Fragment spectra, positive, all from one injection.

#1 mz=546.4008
TOP [50-100%]: 133.0861 291.2317 [C19H31O2+]
HIGH [20-50%]: 121.0649 [C8H9O+] 165.0911 [C10H13O2+] 177.1119 247.2062 [C17H27O+]
MID [5-20%]: 146.9823 184.0739 [C9H12O4+•] 209.1177 [C12H17O3+] 403.2334 [C20H35O8+]
Annotation: [M+NH4]+ of C29H52O8; a weak lead is CCCCCCCCCc1ccc(OCCOCCOCCOCCOCCOCCOCCO)cc1 or something close to it. RT = 455 s.
Possible structures for C29H52O8 [M+NH4]+ (probability): 0.21 CCCCCCCCCc1ccc(OCCOCCOCCOCCOCCOCCOCCO)cc1; 0.17 CCCCCCC(C)(C)c1ccc(OCCOCCOCCOCCOCCOCCOCCO)cc1; 0.62 none of these

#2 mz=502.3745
TOP [50-100%]: 133.0861 165.0913 [C10H13O2+] 291.2322
HIGH [20-50%]: 121.0650 [C8H9O+] 177.1126 209.1173 [C12H17O3+] 247.2061 [C17H27O+] 359.2065 [C18H31O7+]
MID [5-20%]: 147.0801 [C10H11O+] 485.3487 [C27H49O7+ (NH3 lost)]
Annotation: [M+NH4]+ of C27H48O7; a weak lead is CCCCCCCCCc1ccc(OCCOCCOCCOCCOCCOCCO)cc1 or something close to it. Class: Benzene and substituted derivatives. RT = 454 s.
Possible structures for C27H48O7 [M+NH4]+ (probability): 0.37 CCCCCCCCCc1ccc(OCCOCCOCCOCCOCCOCCO)cc1; 0.29 CCCCCCC(C)(C)c1ccc(OCCOCCOCCOCCOCCOCCO)cc1; 0.04 CCC(C)CCC(CC)c1ccc(OCCOCCOCCOCCOCCOCCO)cc1; 0.30 none of these

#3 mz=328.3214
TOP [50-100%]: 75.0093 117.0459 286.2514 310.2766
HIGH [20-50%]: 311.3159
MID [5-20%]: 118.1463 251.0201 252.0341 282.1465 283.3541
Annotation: Ion formula probably C20H42NO2+. Much of the strong signal is not assigned to this ion. RT = 449 s

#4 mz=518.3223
TOP [50-100%]: 104.1070 [C5H14NO+] 459.2486 [C21H41NaO7P+ (C3H9N lost)]
MID [5-20%]: 146.9820 [C2H5NaO4P+] 518.3216 [C24H50NNaO7P+ (precursor)]
LOW [0-5%]: 313.2738 [C19H37O3+]
Annotation: Likely the lipid LPC 16:0 (C24H50NO7P, [M+Na]+). RT = 462 s

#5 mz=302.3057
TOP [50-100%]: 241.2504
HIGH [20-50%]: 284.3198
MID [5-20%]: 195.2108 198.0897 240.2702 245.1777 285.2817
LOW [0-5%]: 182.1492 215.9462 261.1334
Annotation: Ion formula probably C18H40NO2+. RT = 452 s

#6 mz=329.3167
TOP [50-100%]: 268.2638 [C17H34NO+ (C2H7NO lost)]
HIGH [20-50%]: 329.3215
Annotation: Composition C19H41N2O2+; not identified further. A better scan would help confirm this. RT = 459 s.
Possible structures for C19H40N2O2 [M+H]+ (probability): 0.25 N,N-dimethyl-3-(tetradecanoylamino)propan-1-amine oxide, CCCCCCCCCCCCCC(=O)NCCC[N+](C)(C)[O-]; 0.75 none of these

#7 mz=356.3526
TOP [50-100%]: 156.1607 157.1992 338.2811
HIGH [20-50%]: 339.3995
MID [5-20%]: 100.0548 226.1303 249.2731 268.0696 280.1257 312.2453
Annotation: Ion formula probably C22H46NO2+. Much of the strong signal is not assigned to this ion. RT = 452 s

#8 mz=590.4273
TOP [50-100%]: 133.0861 291.2324 [C19H31O2+]
HIGH [20-50%]: 165.0912 [C10H13O2+] 177.1125 247.2063 [C17H27O+]
MID [5-20%]: 121.0648 [C8H9O+] 131.0704 [C6H11O3+] 147.0811 [C10H11O+] 191.1075 [C12H15O2+] 209.1174 [C12H17O3+]
Annotation: [M+NH4]+ of C31H56O9; a weak lead is CCCCCCCCCc1ccc(OCCOCCOCCOCCOCCOCCOCCOCCO)cc1 or something close to it. RT = 454 s.
Possible structures for C31H56O9 [M+NH4]+ (probability): 0.29 CCCCCCCCCc1ccc(OCCOCCOCCOCCOCCOCCOCCOCCO)cc1; 0.04 CCC(C)CCC(CC)c1ccc(OCCOCCOCCOCCOCCOCCOCCOCCO)cc1; 0.04 CCCCCCC(C)(C)c1ccc(OCCOCCOCCOCCOCCOCCOCCOCCO)cc1; 0.03 CCCCC(CCCC)c1ccc(OCCOCCOCCOCCOCCOCCOCCOCCO)cc1; 0.60 none of these

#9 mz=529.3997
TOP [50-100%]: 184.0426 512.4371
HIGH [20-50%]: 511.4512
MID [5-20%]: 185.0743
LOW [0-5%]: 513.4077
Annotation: Ion formula probably C32H53N2O4+. A better scan would help confirm this. Much of the strong signal is not assigned to this ion. RT = 464 s

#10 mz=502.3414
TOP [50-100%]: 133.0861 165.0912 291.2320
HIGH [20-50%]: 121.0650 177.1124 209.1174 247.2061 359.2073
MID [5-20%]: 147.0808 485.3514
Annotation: By mass alone: 165.0912 C10H13O2+, 133.0861 C6H13O3+, 121.0650 C8H9O+. RT = 441 s

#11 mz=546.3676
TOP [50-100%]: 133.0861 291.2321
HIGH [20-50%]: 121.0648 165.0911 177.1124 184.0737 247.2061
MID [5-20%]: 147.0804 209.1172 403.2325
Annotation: By mass alone: 133.0861 C6H13O3+, 121.0648 C8H9O+. RT = 444 s

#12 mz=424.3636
TOP [50-100%]: 133.0859
HIGH [20-50%]: 177.1122 239.1492 [C10H23O6+]
MID [5-20%]: 97.1012 [C7H13+] 113.1321 [C8H17+] 151.0964 [C6H15O4+] 195.1223 [C8H19O5+] 252.2687 257.2481 407.3355
Annotation: [M+NH4]+ of C22H46O6; probably Laureth-5, CCCCCCCCCCCCOCCOCCOCCOCCOCCO or a near isomer. Class: Organooxygen compounds. RT = 461 s.
Possible structures for C22H46O6 [M+NH4]+ (probability): 0.75 Laureth-5, CCCCCCCCCCCCOCCOCCOCCOCCOCCO; 0.25 none of these

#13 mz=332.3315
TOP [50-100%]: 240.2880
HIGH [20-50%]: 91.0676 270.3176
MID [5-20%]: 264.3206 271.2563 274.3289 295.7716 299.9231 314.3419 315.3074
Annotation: Composition C23H42N+; not identified further. A better scan would help confirm this. Much of the strong signal is not assigned to this ion. RT = 461 s

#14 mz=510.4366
TOP [50-100%]: 133.0861
HIGH [20-50%]: 177.1123
MID [5-20%]: 97.1013 [C7H13+] 195.1231 [C8H19O5+] 239.1488 [C10H23O6+] 283.1751 [C12H27O7+] 493.4110 [C27H57O7+ (NH3 lost)]
LOW [0-5%]: 111.1172 117.0910 [C6H13O2+] 299.2953
Annotation: [M+NH4]+ of C27H56O7; a weak lead is CCCCCCCCCCCCCCCOCCOCCOCCOCCOCCOCCO or something close to it. Class: Organooxygen compounds. RT = 444 s.
Possible structures for C27H56O7 [M+NH4]+ (probability): 0.27 CCCCCCCCCCCCCCCOCCOCCOCCOCCOCCOCCO; 0.73 none of these

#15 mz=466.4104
TOP [50-100%]: 133.0860
HIGH [20-50%]: 239.1491 [C10H23O6+]
MID [5-20%]: 97.1007 [C7H13+] 104.1068 111.1169 [C8H15+] 151.0961 [C6H15O4+] 177.1116 449.3843 [C25H53O6+ (NH3 lost)]
LOW [0-5%]: 184.0734 255.0666
Annotation: [M+NH4]+ of C25H52O6; a weak lead is CCCCCCCCCCCCCCCOCCOCCOCCOCCOCCO or something close to it. Class: Organooxygen compounds. RT = 443 s.
Possible structures for C25H52O6 [M+NH4]+ (probability): 0.53 CCCCCCCCCCCCCCCOCCOCCOCCOCCOCCO; 0.47 none of these

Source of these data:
Organism or sample type: Homo sapiens
Instrument: LTQ Orbitrap Velos
Sample metadata: material: cells; time: 48 h; strain: HEK293T
Study: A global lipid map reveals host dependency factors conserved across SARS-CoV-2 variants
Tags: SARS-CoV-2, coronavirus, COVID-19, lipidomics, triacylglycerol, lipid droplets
